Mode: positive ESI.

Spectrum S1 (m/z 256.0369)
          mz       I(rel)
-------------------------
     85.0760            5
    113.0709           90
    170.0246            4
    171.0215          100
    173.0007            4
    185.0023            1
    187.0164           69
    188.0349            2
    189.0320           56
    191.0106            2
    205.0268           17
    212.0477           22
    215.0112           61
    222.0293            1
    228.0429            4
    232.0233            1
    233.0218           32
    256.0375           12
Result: Neutral losses: CO2 to 212.0477. Fragments with one fitting formula: 113.0709 C5H9N2O+. Observed at 7.9 min.

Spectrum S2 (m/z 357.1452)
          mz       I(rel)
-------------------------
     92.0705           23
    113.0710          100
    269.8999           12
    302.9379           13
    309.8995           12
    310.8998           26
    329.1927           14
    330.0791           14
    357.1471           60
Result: Fragments with one fitting formula: 113.0710 C5H9N2O+, 92.0705 C3H10NO2+. Observed at 7.9 min.

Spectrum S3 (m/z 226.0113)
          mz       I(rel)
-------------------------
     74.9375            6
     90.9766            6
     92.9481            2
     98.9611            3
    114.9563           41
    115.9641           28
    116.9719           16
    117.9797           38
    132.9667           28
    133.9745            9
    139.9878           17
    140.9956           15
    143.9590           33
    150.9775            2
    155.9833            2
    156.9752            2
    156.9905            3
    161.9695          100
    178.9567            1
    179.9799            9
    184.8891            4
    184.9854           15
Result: Likely inorganic or metal-containing ion. Observed at 8.0 min.

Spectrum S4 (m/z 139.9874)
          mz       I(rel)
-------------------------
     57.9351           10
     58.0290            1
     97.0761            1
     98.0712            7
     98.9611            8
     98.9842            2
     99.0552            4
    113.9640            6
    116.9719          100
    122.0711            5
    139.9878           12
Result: Likely nickel adduct ion: NiC4H6N2+. Observed at 8.0 min.

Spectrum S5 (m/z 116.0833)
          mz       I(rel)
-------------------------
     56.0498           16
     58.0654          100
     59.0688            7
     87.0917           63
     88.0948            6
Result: Fragments with one fitting formula: 58.0654 C3H8N+, 56.0498 C3H6N+. Observed at 8.0 min.

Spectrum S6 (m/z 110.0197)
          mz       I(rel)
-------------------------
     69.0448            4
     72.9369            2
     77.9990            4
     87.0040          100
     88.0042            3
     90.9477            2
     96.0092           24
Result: Likely magnesium adduct ion: MgC2H4N3O+. Observed at 8.0 min.

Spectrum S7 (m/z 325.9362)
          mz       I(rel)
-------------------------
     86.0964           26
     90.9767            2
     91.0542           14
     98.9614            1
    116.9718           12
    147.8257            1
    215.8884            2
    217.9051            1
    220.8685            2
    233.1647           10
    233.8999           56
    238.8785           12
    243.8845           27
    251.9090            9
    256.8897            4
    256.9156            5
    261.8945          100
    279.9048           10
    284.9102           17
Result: Likely inorganic or metal-containing ion. Observed at 8.0 min.

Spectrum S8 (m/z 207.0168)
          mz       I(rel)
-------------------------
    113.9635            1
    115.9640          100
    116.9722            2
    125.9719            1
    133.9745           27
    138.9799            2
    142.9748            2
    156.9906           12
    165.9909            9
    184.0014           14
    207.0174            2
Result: Likely inorganic or metal-containing ion. Observed at 8.0 min.

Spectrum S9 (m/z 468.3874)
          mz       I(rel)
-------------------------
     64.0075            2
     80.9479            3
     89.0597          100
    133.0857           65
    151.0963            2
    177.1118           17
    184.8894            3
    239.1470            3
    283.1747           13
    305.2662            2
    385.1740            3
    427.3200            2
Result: C24H54NO7+; most likely C24H50O7 as [M+NH4]+. No structure assigned. Class: Organooxygen compounds. Observed at 8.0 min.
Annotated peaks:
- m/z 283.1747 C12H27O7+ loss of C12H27N
Ranked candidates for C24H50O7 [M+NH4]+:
- Hexaethylene glycol monododecyl ether, CCCCCCCCCCCCOCCOCCOCCOCCOCCOCCO 0.15
- CCCCCCCCCCC(C)OCCOCCOCCOCCOCCOCCO (in silico) 0.05
- CCCCCCCC(CCCC)OCCOCCOCCOCCOCCOCCO 0.04
- not listed 0.76

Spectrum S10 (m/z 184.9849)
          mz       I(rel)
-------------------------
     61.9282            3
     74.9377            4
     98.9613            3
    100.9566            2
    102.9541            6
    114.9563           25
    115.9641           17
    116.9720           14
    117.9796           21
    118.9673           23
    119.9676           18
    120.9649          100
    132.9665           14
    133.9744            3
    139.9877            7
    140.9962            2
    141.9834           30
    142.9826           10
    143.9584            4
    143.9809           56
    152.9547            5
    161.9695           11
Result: Likely inorganic or metal-containing ion. Observed at 8.0 min.

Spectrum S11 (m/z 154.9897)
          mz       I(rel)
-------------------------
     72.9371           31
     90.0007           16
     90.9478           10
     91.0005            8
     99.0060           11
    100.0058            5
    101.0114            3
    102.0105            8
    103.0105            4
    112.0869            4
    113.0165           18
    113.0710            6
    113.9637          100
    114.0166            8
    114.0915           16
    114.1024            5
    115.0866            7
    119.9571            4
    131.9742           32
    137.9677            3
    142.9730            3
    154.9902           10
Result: Likely iron adduct ion: FeC4H7N2O+. Observed at 8.0 min.

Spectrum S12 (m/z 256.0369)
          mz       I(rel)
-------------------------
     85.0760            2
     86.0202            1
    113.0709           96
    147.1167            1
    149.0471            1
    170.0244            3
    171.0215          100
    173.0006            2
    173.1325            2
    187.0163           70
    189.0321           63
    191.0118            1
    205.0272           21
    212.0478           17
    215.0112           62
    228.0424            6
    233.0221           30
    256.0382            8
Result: Neutral losses: CO2 to 212.0478. Fragments with one fitting formula: 113.0709 C5H9N2O+. Observed at 8.0 min.

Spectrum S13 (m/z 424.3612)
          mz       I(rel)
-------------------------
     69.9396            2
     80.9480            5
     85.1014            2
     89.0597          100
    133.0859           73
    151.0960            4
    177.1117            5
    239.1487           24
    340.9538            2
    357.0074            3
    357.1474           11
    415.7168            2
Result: Likely Laureth-5, CCCCCCCCCCCCOCCOCCOCCOCCOCCO or a close isomer (C22H46O6, [M+NH4]+). Class: Organooxygen compounds. Observed at 8.1 min.
Annotated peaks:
- m/z 239.1487 C10H23O6+ loss of C12H27N
- m/z 151.0960 C6H15O4+
Ranked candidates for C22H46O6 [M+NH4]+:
- Laureth-5, CCCCCCCCCCCCOCCOCCOCCOCCOCCO 0.79
- not listed 0.21

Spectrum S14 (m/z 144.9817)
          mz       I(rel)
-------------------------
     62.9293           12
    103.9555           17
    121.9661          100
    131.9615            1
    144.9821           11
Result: Likely inorganic or metal-containing ion. Observed at 8.1 min.

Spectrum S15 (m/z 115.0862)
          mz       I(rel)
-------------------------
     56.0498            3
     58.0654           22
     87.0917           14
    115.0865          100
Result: C5H11N2O+; most likely C5H10N2O as [M+H]+. No structure assigned. Observed at 8.1 min.
Annotated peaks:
- m/z 115.0865 C5H11N2O+ precursor
- m/z 87.0917 C4H11N2+ loss of CO
- m/z 58.0654 C3H8N+ loss of C2H3NO
- m/z 56.0498 C3H6N+ loss of C2H5NO
Ranked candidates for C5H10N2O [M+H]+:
- 1,3-Dimethyl-2-imidazolidinone, CN1CCN(C)C1=O 0.34
- 1-methylpiperazin-2-one, CN1CCNCC1=O 0.07
- not listed 0.59

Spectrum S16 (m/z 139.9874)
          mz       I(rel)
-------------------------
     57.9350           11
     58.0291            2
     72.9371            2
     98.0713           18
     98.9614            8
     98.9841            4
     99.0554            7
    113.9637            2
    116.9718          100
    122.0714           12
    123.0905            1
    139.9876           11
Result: Likely inorganic or metal-containing ion. Observed at 8.1 min.

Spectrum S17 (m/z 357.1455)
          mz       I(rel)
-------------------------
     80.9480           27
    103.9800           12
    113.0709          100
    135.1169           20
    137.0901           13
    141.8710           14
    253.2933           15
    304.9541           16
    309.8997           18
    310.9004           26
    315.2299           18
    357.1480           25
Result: Fragments with one fitting formula: 135.1169 C10H15+, 113.0709 C5H9N2O+. Observed at 8.1 min.

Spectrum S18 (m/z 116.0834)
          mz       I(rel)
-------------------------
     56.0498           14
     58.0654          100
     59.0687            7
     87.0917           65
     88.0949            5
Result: Fragments with one fitting formula: 58.0654 C3H8N+, 56.0498 C3H6N+. Observed at 8.1 min.

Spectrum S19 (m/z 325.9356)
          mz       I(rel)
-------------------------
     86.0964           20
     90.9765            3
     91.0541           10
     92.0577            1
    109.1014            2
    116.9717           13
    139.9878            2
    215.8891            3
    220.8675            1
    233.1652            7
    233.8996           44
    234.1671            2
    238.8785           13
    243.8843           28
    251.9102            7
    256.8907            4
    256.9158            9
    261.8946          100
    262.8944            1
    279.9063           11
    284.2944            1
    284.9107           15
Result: Likely inorganic or metal-containing ion. Observed at 8.1 min.

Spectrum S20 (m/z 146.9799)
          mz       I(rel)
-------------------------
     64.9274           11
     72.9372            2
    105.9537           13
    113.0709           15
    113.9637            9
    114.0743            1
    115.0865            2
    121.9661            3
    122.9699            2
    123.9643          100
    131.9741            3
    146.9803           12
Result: Likely inorganic or metal-containing ion. Observed at 8.1 min.

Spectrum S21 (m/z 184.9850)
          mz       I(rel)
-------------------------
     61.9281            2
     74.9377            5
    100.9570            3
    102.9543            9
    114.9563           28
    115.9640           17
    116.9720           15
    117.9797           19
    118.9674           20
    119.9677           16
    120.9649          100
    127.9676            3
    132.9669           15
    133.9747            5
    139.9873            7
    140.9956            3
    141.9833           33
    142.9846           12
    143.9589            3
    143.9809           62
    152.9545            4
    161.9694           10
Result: Likely inorganic or metal-containing ion. Observed at 8.1 min.

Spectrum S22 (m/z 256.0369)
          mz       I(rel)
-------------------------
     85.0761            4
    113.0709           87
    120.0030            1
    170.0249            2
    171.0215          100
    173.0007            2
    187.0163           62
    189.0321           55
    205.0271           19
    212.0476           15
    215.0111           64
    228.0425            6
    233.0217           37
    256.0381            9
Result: Neutral losses: CO2 to 212.0476. Fragments with one fitting formula: 113.0709 C5H9N2O+. Observed at 8.1 min.

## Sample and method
Organism or sample type: Mandrillus sphinx
Mass spectrometer: Q Exactive
Material: feces
Extract: 50% methanol
Method: LC-MS/MS, Q Exactive, DDA
Data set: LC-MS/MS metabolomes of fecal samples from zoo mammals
Tags: Feces
